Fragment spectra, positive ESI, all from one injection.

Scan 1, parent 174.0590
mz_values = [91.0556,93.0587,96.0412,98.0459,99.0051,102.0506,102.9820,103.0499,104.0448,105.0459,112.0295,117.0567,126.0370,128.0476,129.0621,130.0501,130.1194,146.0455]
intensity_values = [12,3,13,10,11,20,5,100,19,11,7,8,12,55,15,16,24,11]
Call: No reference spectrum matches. No formula scored well. Observed at 2.8 min.

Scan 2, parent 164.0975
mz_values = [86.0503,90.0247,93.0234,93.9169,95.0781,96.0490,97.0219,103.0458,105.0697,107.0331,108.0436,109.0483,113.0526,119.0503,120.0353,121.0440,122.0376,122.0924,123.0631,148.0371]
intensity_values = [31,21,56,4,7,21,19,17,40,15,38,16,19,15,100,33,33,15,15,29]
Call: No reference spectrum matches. No formula scored well. Neutral losses: C6H6 to 86.0503. Observed at 2.9 min.

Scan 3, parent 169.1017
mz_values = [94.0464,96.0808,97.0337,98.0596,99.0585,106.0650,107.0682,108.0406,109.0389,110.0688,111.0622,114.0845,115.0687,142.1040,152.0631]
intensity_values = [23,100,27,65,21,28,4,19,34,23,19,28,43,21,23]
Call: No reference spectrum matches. No formula scored well. Neutral losses: 3 H2O to 115.0687. Observed at 3.5 min.

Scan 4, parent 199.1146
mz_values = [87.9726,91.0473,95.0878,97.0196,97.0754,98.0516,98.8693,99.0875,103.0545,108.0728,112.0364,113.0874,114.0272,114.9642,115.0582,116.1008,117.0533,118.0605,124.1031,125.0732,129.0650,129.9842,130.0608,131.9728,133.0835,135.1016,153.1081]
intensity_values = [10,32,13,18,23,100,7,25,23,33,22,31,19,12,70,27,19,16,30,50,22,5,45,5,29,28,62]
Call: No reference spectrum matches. No formula scored well. Neutral losses: CH2O2 to 153.1081. Observed at 3.5 min.

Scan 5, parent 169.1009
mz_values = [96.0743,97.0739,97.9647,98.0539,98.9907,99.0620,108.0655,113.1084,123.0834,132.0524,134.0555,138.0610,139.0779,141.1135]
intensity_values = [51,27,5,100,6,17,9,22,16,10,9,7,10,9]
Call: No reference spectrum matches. No formula scored well. Observed at 3.8 min.

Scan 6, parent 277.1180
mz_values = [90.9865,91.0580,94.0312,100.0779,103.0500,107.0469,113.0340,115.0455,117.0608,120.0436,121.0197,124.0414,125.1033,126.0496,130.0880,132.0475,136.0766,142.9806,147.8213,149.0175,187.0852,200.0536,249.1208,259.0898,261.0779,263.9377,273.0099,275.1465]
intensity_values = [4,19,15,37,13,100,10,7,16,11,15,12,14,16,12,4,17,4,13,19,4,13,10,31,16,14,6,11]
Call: Best ion formula, uncertain: C14H17N2O4+. A better scan would help confirm this. Some main peaks are unassigned, so the spectrum may be mixed. Observed at 4.2 min.

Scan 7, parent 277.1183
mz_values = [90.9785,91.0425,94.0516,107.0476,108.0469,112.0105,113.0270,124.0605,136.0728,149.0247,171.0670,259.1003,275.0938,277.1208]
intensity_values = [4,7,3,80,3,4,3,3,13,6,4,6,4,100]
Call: Ion C14H17N2O4+, likely [M+H]+ of C14H16N2O4; structure open. Observed at 4.4 min.

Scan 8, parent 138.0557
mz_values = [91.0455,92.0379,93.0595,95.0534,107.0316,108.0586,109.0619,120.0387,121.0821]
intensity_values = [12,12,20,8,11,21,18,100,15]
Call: Best ion formula, uncertain: C7H8NO2+. Some main peaks are unassigned, so the spectrum may be mixed. Observed at 4.5 min.

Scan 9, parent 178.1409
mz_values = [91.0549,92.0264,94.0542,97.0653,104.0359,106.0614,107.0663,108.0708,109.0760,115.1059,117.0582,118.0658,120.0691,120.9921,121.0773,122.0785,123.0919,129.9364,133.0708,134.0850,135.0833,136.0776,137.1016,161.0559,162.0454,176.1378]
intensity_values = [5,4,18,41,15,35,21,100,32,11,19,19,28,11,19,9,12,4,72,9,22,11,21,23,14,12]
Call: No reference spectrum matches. No formula scored well. Observed at 4.8 min.

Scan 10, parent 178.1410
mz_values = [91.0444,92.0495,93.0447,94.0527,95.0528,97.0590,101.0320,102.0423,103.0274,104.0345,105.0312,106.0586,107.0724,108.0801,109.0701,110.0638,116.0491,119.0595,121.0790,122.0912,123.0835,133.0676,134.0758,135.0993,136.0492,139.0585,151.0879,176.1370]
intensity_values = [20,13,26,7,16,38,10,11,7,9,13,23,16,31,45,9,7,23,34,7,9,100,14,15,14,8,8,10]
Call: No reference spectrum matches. No formula scored well. Observed at 4.8 min.

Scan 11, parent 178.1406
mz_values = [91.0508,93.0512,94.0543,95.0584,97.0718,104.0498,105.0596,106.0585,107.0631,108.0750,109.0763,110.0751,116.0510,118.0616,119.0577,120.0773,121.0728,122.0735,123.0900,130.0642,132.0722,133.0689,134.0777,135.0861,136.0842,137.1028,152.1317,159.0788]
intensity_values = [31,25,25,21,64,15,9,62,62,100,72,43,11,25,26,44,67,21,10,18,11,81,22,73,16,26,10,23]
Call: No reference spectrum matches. No formula scored well. Observed at 4.8 min.

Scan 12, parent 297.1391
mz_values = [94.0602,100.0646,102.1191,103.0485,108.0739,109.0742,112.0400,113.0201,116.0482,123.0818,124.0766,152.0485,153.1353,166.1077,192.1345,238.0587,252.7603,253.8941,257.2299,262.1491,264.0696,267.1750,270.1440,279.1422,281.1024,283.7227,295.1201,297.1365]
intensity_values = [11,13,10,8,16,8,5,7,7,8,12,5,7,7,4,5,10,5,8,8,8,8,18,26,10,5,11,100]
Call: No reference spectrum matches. No formula scored well. Neutral losses: C8H13NO5 to 94.0602. Small ions: 124.0766 C7H10NO+, 112.0400 C5H6NO2+. Observed at 4.9 min.

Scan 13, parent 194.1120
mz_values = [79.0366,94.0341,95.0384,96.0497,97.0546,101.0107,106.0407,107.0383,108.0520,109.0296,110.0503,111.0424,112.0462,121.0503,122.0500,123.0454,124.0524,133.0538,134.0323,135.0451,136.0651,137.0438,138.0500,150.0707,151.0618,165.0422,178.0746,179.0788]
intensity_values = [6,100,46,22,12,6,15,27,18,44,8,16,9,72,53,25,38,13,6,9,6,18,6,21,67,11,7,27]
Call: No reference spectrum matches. No formula scored well. Observed at 5.3 min.

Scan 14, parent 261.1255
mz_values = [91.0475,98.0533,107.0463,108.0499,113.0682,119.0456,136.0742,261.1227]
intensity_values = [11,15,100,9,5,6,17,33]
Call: Best ion formula, uncertain: C14H17N2O3+. Another ion of the same compound would help confirm this. Observed at 5.6 min.
Peak formulas, by exact mass: 107.0463 = C2H7N2O3+ | 119.0456 = C3H7N2O3+ | 261.1227 = precursor

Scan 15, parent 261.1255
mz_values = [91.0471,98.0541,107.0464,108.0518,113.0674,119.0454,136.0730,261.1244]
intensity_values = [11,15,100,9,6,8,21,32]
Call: Best ion formula, uncertain: C14H17N2O3+. Another ion of the same compound would help confirm this. Observed at 5.7 min.
Peak formulas, by exact mass: 107.0464 = C2H7N2O3+ | 119.0454 = C3H7N2O3+ | 261.1244 = precursor

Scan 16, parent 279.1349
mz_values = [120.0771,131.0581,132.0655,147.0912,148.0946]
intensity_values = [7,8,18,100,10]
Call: [M+H]+ of C14H18N2O4, probably alpha-ribazole, Cc1cc2ncn(C3OC(CO)C(O)C3O)c2cc1C. Observed at 5.7 min.
Chance of each structure for C14H18N2O4 [M+H]+: alpha-ribazole, Cc1cc2ncn(C3OC(CO)C(O)C3O)c2cc1C 0.81 | other 0.19
Peak formulas, by exact mass: 132.0655 = C5H10NO3+ | 147.0912 = C9H11N2+ from *n1cnc2cc(C)c(C)cc21

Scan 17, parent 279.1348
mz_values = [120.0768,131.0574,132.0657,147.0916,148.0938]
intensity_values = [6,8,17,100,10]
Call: [M+H]+ of C14H18N2O4, probably alpha-ribazole, Cc1cc2ncn(C3OC(CO)C(O)C3O)c2cc1C. Observed at 5.7 min.
Chance of each structure for C14H18N2O4 [M+H]+: alpha-ribazole, Cc1cc2ncn(C3OC(CO)C(O)C3O)c2cc1C 0.81 | other 0.19
Peak formulas, by exact mass: 132.0657 = C5H10NO3+ | 147.0916 = C9H11N2+ from *n1cnc2cc(C)c(C)cc21

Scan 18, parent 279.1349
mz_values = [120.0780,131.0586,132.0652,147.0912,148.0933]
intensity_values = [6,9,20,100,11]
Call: [M+H]+ of C14H18N2O4, probably alpha-ribazole, Cc1cc2ncn(C3OC(CO)C(O)C3O)c2cc1C. Likely class: Nucleoside and nucleotide analogues. Observed at 5.8 min.
Chance of each structure for C14H18N2O4 [M+H]+: alpha-ribazole, Cc1cc2ncn(C3OC(CO)C(O)C3O)c2cc1C 0.81 | other 0.19
Peak formulas, by exact mass: 132.0652 = C5H10NO3+ | 147.0912 = C9H11N2+ from *n1cnc2cc(C)c(C)cc21

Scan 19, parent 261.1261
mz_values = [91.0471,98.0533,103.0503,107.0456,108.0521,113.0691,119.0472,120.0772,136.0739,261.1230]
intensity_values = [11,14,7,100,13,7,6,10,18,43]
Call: [M+H]+ of C14H16N2O3; best candidate, uncertain: cyclo(Phe-4-Hyp), O=C1C(Cc2ccccc2)N=C(O)C2CC(O)CN12. The call may need more than this one scan. Observed at 5.8 min.
Chance of each structure for C14H16N2O3 [M+H]+: cyclo(Phe-4-Hyp), O=C1C(Cc2ccccc2)N=C(O)C2CC(O)CN12 0.53 | cyclo(-L-Phe-D-6-Hyp), O=C1C(Cc2ccccc2)N=C(O)C2(O)CCCN12 0.03 | other 0.44
Peak formulas, by exact mass: 103.0503 = C3H7N2O2+ | 107.0456 = C2H7N2O3+ | 261.1230 = precursor

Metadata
The study covers: Salinispora, Pseudomonas stutzeri, Pseudomonas plecoglossicida, Bacillus velezensis
Mass spectrometer: micrOTOF-Q II
Preparation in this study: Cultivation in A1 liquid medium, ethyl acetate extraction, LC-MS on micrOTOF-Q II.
Run details: material: culture extract; medium: A1 liquid medium; extract: ethyl acetate
Data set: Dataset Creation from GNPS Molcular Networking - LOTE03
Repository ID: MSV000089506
